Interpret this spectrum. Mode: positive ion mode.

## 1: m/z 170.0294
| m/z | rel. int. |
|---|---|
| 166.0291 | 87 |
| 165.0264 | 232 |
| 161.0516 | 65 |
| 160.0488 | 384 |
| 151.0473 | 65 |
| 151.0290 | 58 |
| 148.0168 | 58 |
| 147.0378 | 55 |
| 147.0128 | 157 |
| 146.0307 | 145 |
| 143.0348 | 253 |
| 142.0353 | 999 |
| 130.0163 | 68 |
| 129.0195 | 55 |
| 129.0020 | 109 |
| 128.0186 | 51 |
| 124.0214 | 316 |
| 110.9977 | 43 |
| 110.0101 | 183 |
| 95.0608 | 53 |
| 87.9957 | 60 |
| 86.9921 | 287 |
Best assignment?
Mass differences fit CO to 142.0353. No formula scored well. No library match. Retention 16 s.

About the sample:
Source: Mus musculus
Instrument: maXis
Preparation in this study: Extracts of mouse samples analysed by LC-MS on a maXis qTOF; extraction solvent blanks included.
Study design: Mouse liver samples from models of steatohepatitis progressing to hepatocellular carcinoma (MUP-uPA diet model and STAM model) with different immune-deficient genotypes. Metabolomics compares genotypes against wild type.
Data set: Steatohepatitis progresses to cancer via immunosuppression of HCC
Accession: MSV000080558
